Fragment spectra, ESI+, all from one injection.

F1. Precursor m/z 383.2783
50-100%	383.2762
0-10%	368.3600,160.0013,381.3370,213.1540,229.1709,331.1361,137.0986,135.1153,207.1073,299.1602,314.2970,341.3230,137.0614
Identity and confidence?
Composition C22H39O5+; not identified further. This scan alone may not settle the call. It comes off at 435 s.

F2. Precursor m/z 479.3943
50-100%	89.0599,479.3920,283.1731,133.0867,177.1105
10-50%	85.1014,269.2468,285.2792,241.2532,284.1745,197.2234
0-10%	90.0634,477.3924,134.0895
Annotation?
Composition C26H55O7+; not identified further. This scan alone may not settle the call. It comes off at 436 s.

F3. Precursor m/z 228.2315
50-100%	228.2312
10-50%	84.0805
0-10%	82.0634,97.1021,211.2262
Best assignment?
Likely formula C14H29NO ([M+H]+, ion C14H30NO+). It comes off at 436 s.
Fragment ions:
  84.0805 C5H10N+
  228.2312 precursor

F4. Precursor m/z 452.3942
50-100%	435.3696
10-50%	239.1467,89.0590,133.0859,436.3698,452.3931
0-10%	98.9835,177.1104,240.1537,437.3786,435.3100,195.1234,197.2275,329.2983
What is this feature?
Best ion formula, uncertain: C24H54NO6+. Another ion of the same compound would help confirm this. It comes off at 437 s.

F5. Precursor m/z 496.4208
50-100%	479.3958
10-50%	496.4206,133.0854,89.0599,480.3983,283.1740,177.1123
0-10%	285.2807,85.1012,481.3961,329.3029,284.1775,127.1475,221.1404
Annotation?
Composition C26H58NO7+; not identified further. It comes off at 438 s.

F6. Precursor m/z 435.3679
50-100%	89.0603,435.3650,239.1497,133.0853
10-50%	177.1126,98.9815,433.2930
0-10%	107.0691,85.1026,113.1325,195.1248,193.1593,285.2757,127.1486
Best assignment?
Likely formula C24H50O6 ([M+H]+, ion C24H51O6+). This scan alone may not settle the call. It comes off at 440 s.
Ranked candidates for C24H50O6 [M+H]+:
  CCCCCCCCCCCCCCOCCOCCOCCOCCOCCO: 34%
  CCCCCCCCOCCOCCOCCOCCOCCOCCCCCC: 17%
  CCCCCCCOCCOCCOCCOCCOCCOCCCCCCC: 4%
  CCCCCCCCCCOCCOCCOCCOCCOCCOCCCC: 3%
  other: 42%
Fragment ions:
  107.0691 C4H11O3+
  113.1325 C8H17+
  127.1486 C9H19+
  435.3650 precursor

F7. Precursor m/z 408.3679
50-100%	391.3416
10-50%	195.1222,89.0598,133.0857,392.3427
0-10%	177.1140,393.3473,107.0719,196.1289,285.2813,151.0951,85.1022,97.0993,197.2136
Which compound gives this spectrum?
Tentatively 2-[2-[2-(2-tetradecoxyethoxy)ethoxy]ethoxy]ethanol, CCCCCCCCCCCCCCOCCOCCOCCOCCO or a related isomer (C22H46O5, [M+NH4]+). Class: Organooxygen compounds. It comes off at 441 s.
Ranked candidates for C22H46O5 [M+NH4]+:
  2-[2-[2-(2-tetradecoxyethoxy)ethoxy]ethoxy]ethanol, CCCCCCCCCCCCCCOCCOCCOCCOCCO: 66%
  other: 34%
Fragment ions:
  195.1222 C8H19O5+
  391.3416 C22H47O5+ (loss of NH3)

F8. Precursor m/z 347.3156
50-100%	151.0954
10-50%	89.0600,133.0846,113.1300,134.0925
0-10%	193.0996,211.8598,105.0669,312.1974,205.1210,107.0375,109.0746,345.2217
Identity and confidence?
Tentatively 2-[2-(2-tetradecoxyethoxy)ethoxy]ethanol, CCCCCCCCCCCCCCOCCOCCOCCO or a related isomer (C20H42O4, [M+H]+). Class: Organooxygen compounds. This scan alone may not settle the call. It comes off at 441 s.
Ranked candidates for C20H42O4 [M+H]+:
  2-[2-(2-tetradecoxyethoxy)ethoxy]ethanol, CCCCCCCCCCCCCCOCCOCCOCCO: 58%
  other: 42%
Fragment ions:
  151.0954 C6H15O4+

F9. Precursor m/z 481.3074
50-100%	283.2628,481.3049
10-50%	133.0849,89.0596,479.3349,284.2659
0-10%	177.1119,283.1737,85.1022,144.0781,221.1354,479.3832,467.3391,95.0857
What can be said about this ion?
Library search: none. No formula scored well. By mass alone: 95.0857 C7H11+, 89.0596 C4H9O2+. It comes off at 442 s.

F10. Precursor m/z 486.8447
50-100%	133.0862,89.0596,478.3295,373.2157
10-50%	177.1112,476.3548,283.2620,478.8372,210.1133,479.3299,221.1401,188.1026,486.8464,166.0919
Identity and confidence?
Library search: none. No formula scored well. By mass alone: 133.0862 C6H13O3+, 89.0596 C4H9O2+. It comes off at 442 s.

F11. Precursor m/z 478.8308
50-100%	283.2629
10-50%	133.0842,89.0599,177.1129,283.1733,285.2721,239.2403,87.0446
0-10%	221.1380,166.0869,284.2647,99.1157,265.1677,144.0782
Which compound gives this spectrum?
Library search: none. No formula scored well. By mass alone: 89.0599 C4H9O2+. It comes off at 442 s.

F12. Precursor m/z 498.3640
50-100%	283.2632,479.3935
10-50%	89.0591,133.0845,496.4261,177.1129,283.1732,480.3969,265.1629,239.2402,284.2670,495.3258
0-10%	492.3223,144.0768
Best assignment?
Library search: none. No formula scored well. By mass alone: 89.0591 C4H9O2+. It comes off at 442 s.

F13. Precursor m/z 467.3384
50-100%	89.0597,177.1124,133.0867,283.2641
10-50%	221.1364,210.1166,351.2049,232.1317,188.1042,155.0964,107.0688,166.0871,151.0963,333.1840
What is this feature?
Best ion formula, uncertain: C27H47O6+. This scan alone may not settle the call. It comes off at 443 s.

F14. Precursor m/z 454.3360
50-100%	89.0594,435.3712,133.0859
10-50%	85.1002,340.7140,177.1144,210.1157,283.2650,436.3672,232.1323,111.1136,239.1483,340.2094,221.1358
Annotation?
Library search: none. No formula scored well. By mass alone: 133.0859 C6H13O3+, 89.0594 C4H9O2+. It comes off at 444 s.

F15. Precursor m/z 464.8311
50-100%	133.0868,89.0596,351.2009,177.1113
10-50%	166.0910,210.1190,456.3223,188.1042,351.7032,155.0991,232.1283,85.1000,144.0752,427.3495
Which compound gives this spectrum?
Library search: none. No formula scored well. By mass alone: 89.0596 C4H9O2+. It comes off at 445 s.

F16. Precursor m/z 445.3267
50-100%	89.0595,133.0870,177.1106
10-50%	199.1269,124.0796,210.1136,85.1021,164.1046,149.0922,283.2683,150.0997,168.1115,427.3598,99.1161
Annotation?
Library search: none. No formula scored well. By mass alone: 149.0922 C5H13N2O3+, 99.1161 C7H15+, 89.0595 C4H9O2+. It comes off at 445 s.

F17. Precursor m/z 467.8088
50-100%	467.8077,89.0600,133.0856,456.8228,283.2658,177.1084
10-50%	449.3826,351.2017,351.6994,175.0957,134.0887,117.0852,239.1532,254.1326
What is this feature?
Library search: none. No formula scored well. By mass alone: 133.0856 C6H13O3+, 89.0600 C4H9O2+. It comes off at 445 s.

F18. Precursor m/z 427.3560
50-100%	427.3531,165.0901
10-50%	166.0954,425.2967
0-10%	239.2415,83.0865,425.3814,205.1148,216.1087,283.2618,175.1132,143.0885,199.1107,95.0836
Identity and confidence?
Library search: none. Ranked ion formulas (unconfirmed): C29H47O2+ (score 0.36, explains 31%). It comes off at 446 s.

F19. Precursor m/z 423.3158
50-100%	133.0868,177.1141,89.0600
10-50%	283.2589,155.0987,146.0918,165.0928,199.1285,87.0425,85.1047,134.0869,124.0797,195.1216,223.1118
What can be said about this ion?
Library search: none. No formula scored well. By mass alone: 146.0918 C5H12N3O2+, 89.0600 C4H9O2+. It comes off at 446 s.

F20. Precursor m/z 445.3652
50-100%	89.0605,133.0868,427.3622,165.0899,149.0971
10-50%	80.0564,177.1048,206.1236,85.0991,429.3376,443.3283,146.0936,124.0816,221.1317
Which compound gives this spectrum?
Composition C29H49O3+; not identified further. This scan alone may not settle the call. It comes off at 446 s.

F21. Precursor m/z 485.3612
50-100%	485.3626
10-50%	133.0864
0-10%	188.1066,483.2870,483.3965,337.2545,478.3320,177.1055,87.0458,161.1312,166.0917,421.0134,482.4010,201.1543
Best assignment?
Best ion formula, uncertain: C31H49O4+. This scan alone may not settle the call. It comes off at 447 s.

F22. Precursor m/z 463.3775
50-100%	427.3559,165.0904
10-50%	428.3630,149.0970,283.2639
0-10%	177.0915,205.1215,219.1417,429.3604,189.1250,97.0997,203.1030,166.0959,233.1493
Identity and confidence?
Tentatively Cc1c(C)c2c(c(C)c1O)CCC(C)(CCCC(C)CCCC(C)(O)CCCC(C)(C)O)O2 or a related isomer (C29H50O4, [M+H]+). Class: Prenol lipids. It comes off at 448 s.
Ranked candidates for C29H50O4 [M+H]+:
  Cc1c(C)c2c(c(C)c1O)CCC(C)(CCCC(C)CCCC(C)(O)CCCC(C)(C)O)O2: 37%
  CC1=C(C)C(=O)C(CCC(C)(O)CCCC(C)CCCC(C)CCCC(C)(C)O)=C(C)C1=O: 10%
  Cc1c(C)c2c(c(C)c1O)CCC(C)(CCCC(C)CC(O)CC(C)CCCC(C)(C)O)O2: 9%
  Cc1c(C)c2c(c(C)c1O)CC(O)C(C)(CCCC(C)CCCC(C)CCCC(C)CO)O2 (in silico): 4%
  other: 40%
Fragment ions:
  165.0904 C10H13O2+
  177.0915 C11H13O2+
  205.1215 C13H17O2+
  427.3559 C29H47O2+ (loss of 2 H2O)
  428.3630 C29H48O2+•

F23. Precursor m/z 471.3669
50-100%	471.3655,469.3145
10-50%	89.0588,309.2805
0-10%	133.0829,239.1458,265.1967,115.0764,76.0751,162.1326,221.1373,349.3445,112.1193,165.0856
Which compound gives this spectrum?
Best ion formula, uncertain: C27H51O6+. This scan alone may not settle the call. It comes off at 448 s.

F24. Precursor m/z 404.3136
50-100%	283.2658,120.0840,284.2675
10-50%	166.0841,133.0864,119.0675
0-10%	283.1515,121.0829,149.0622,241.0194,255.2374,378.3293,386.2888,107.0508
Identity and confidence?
Composition C23H43NNaO3+; not identified further. Another ion of the same compound would help confirm this. It comes off at 449 s.

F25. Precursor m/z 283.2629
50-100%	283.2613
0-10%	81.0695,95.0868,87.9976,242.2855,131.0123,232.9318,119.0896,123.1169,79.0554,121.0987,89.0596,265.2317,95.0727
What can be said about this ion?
Likely formula C18H34O2 ([M+H]+, ion C18H35O2+). It comes off at 450 s.

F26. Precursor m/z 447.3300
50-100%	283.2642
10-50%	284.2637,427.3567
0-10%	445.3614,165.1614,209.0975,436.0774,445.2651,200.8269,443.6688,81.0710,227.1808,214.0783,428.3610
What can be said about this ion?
Best ion formula, uncertain: C24H47O7+. This scan alone may not settle the call. It comes off at 450 s.

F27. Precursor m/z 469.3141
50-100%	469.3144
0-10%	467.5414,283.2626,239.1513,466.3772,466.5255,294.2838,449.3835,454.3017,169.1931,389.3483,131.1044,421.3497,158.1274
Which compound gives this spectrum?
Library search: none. No formula scored well. Mass differences fit HPO3 to 389.3483. It comes off at 452 s.

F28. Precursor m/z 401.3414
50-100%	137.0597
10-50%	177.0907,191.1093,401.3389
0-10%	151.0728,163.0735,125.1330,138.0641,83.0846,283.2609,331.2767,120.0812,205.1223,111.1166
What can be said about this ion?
Likely formula C27H44O2 ([M+H]+, ion C27H45O2+). This scan alone may not settle the call. It comes off at 452 s.
Ranked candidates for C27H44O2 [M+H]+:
  2,8-dimethyl-2-(4,8,12-trimethyltridecyl)chromen-6-ol, Cc1cc(O)cc2c1OC(C)(CCCC(C)CCCC(C)CCCC(C)C)C=C2: 13%
  CC(=CCCC1(C)CCc2cc(O)cc(C)c2O1)CCCC(C)CCCC(C)C: 7%
  CC(=CCCC(C)CCCC1(C)CCc2cc(O)cc(C)c2O1)CCCC(C)C: 6%
  CC(C)=CCCC(C)CCCC(C)CCCC1(C)CCc2cc(O)cc(C)c2O1: 5%
  other: 69%
Fragment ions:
  83.0846 C6H11+
  125.1330 C9H17+
  137.0597 C8H9O2+
  177.0907 C11H13O2+
  401.3389 precursor

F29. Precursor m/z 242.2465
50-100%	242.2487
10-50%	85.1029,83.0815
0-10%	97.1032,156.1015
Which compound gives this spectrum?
Best ion formula, uncertain: C15H32NO+. This scan alone may not settle the call. It comes off at 453 s.

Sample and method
Source: Homo sapiens
Acquired on: maXis impact HD
Study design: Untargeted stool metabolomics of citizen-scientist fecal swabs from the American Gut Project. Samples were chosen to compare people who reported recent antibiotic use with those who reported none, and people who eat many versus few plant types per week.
Extract: 90% ethanol-water
Method: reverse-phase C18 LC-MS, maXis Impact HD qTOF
Material: stool (fecal swab)
Project: American Gut Phase 1 - Metabolomics
Tags: human, stool, fecal, metabolome
